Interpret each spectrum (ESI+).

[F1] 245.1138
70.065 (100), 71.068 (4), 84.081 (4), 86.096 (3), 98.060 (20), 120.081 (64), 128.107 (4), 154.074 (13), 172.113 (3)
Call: Ion C10H17N2O5+, likely [M+H]+ of C10H16N2O5; structure open. Class: Carboxylic acids and derivatives. This scan alone may not settle the call. It comes off at 2.0 min.
Chance of each structure for C10H16N2O5 [M+H]+: Prolylglutamic acid, O=C(O)CCC(NC(=O)C1CCCN1)C(=O)O (47%) | other (53%)

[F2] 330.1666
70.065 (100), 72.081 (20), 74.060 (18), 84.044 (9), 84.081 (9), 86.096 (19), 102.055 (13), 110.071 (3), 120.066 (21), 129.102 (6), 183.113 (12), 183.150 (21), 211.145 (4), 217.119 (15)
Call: Peaks explained: 120.066 C4H10NO3+, 70.065 C4H8N+. Ion C14H24N3O6+, likely [M+H]+ of C14H23N3O6; structure open. It comes off at 2.2 min.

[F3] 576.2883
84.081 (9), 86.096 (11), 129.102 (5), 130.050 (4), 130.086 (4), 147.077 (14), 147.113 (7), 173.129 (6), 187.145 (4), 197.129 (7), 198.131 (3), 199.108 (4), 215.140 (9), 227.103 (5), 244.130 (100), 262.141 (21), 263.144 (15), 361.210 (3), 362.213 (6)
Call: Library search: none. No confident formula. By mass alone: 173.129 C8H17N2O2+, 147.113 C6H15N2O2+, 147.077 C5H11N2O3+, 86.096 C5H12N+, 84.081 C5H10N+. It comes off at 2.2 min.

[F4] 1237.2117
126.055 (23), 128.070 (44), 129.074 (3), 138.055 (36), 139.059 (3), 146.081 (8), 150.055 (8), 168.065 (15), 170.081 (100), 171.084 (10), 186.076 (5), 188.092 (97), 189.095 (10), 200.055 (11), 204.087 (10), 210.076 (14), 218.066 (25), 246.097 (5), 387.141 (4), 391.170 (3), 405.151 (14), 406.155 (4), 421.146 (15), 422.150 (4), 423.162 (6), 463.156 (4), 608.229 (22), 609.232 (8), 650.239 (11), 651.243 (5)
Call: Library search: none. No confident formula. By mass alone: 170.081 C8H12NO3+, 168.065 C8H10NO3+, 146.081 C6H12NO3+, 138.055 C7H8NO2+, 128.070 C6H10NO2+, 126.055 C6H8NO2+. It comes off at 2.2 min.

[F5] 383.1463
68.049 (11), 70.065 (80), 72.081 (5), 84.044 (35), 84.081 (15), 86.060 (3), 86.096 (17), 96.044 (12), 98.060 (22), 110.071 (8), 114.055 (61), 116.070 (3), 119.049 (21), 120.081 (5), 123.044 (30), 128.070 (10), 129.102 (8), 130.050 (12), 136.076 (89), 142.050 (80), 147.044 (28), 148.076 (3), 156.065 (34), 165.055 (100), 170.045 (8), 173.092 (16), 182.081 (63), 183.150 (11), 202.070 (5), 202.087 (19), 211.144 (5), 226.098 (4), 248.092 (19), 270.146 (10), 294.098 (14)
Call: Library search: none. Formula candidates: C17H23N2O8+ 0.35; C18H27N2O3S2+ 0.08. By mass alone: 156.065 C7H10NO3+, 142.050 C6H8NO3+, 136.076 C8H10NO+, 123.044 C7H7O2+, 114.055 C5H8NO2+, 98.060 C5H8NO+, 84.044 C4H6NO+, 70.065 C4H8N+. Often a marker: 136.076 (tyrosine immonium), 84.044 (glutamate or glutamine fragment), 70.065 (proline immonium); isomers are possible. It comes off at 2.2 min.

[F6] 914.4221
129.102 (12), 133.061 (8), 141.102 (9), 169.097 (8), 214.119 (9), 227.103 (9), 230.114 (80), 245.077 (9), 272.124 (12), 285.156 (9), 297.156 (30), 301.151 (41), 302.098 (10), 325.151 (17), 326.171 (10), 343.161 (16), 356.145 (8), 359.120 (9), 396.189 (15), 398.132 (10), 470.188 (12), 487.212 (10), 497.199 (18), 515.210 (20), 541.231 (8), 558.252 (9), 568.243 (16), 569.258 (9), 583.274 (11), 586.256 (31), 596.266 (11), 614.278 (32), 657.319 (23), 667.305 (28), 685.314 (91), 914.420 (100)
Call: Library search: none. No confident formula. By mass alone: 169.097 C8H13N2O2+, 129.102 C6H13N2O+. It comes off at 2.2 min.

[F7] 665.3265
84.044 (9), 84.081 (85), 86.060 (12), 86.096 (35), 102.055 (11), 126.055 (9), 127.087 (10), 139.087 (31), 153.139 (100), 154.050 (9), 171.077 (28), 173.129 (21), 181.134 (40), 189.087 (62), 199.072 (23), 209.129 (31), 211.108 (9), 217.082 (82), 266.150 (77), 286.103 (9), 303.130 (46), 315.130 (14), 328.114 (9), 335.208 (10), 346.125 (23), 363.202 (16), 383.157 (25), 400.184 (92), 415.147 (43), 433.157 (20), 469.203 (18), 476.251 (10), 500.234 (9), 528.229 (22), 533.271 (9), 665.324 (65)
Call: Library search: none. Formula candidates: C28H49N4O14+ 0.45. By mass alone: 173.129 C8H17N2O2+, 171.077 C7H11N2O3+, 153.139 C9H17N2+, 139.087 C7H11N2O+, 102.055 C4H8NO2+, 86.096 C5H12N+, 86.060 C4H8NO+, 84.081 C5H10N+. Often a marker: 86.096 (leucine or isoleucine immonium), 84.081 (lysine or pipecolate immonium); isomers are possible. It comes off at 2.2 min.

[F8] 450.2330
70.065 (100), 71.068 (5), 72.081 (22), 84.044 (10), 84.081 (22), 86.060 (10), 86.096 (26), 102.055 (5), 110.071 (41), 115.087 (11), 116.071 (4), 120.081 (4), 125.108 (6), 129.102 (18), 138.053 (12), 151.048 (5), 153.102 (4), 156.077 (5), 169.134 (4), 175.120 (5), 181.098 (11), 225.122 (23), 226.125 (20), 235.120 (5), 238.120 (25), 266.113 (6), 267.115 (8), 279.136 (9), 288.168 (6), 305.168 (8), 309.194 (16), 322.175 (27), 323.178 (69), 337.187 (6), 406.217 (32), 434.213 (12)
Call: Ion C19H33N5NaO6+, likely [M+Na]+ of C19H33N5O6; structure open. Class: Polypeptides. This scan alone may not settle the call. It comes off at 2.3 min.
Chance of each structure for C19H33N5O6 [M+Na]+: CC(C)CC(NC(=O)C(C)N)C(=O)N1CCCC1C(=O)NC(CCC(N)=O)C(=O)O (in silico) (12%) | CCC(C)C(NC(=O)C(C)N)C(=O)N1CCCC1C(=O)NC(CCC(N)=O)C(=O)O (in silico) (4%) | other (84%)

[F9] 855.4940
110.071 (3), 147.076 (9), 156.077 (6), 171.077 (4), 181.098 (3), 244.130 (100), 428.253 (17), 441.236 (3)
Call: Ion formula probably C38H67N10O12+. This ion alone may not settle the call. It comes off at 2.3 min.

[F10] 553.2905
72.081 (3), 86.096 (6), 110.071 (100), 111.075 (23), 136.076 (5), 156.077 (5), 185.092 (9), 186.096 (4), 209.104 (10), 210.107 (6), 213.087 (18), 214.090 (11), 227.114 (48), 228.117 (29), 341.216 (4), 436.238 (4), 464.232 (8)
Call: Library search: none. No confident formula. By mass alone: 156.077 C6H10N3O2+, 110.071 C5H8N3+, 86.096 C5H12N+. Often a marker: 110.071 (histidine immonium); isomers are possible. It comes off at 2.5 min.

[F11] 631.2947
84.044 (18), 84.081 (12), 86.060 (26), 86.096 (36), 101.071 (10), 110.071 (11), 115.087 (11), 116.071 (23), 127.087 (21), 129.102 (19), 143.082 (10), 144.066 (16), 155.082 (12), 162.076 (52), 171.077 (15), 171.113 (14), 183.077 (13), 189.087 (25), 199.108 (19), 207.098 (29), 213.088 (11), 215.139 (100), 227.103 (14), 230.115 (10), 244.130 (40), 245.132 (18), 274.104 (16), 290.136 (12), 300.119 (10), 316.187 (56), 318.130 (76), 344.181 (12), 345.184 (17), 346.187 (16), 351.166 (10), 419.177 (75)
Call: Peaks explained: 419.177 C16H27N4O9+, 318.130 C12H20N3O7+, 316.187 C14H26N3O5+, 244.130 C10H18N3O4+, 215.139 C10H19N2O3+, 162.076 C6H12NO4+. Ion formula probably C26H43N6O12+. It comes off at 2.5 min.

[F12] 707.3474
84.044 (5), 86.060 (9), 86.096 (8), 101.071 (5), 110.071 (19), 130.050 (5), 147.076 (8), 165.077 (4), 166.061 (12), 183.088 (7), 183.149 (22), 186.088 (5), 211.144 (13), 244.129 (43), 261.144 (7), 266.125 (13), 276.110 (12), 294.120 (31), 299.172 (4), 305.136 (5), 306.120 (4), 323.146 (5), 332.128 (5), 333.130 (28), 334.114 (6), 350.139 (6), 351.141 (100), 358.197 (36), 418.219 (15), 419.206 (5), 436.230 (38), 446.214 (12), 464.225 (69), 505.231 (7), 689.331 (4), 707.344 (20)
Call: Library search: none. Formula candidates: C39H44FN8O4+ 0.77; C29H51N6O14+ 0.23. The first would be C39H43FN8O4 as [M+H]+. If C39H44FN8O4+: fragment formulas: 358.197 C25H25FN+, 244.129 C10H18N3O4+. It comes off at 2.6 min.

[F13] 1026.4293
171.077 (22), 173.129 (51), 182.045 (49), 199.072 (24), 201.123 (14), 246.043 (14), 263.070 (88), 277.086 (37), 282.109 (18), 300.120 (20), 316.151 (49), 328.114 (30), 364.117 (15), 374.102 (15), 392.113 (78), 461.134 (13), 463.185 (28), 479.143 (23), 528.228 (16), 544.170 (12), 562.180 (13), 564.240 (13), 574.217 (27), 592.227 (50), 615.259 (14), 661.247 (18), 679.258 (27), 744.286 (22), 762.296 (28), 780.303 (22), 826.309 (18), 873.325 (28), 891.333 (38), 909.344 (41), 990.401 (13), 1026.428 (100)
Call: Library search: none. No confident formula. By mass alone: 173.129 C8H17N2O2+, 171.077 C7H11N2O3+. It comes off at 2.6 min.

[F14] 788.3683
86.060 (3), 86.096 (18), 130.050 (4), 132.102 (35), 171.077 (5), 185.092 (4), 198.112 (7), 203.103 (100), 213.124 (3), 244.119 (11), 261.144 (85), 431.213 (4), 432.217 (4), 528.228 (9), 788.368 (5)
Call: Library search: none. No confident formula. By mass alone: 132.102 C6H14NO2+, 86.096 C5H12N+. Often a marker: 86.096 (leucine or isoleucine immonium); isomers are possible. It comes off at 2.6 min.

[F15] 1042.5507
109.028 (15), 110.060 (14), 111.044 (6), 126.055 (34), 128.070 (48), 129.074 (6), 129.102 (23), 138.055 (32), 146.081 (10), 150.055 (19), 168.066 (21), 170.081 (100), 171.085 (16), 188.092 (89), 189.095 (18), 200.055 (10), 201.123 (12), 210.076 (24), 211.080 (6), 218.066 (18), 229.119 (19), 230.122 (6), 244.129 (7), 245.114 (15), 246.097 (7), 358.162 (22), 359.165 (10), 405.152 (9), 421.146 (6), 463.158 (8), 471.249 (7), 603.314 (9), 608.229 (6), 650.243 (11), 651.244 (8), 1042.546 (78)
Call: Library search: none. No confident formula. By mass alone: 170.081 C8H12NO3+, 168.066 C8H10NO3+, 138.055 C7H8NO2+, 129.102 C6H13N2O+, 128.070 C6H10NO2+, 126.055 C6H8NO2+, 110.060 C6H8NO+, 109.028 C6H5O2+. It comes off at 2.7 min.

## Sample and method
Sample origin: Escherichia coli
Mass spectrometer: Orbitrap ID-X
Study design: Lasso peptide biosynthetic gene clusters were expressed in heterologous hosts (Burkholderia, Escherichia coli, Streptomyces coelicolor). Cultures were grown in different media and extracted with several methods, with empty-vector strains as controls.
Medium: M20
Extract: XAD resin
Method: Orbitrap ID-X LC-MS/MS
Title: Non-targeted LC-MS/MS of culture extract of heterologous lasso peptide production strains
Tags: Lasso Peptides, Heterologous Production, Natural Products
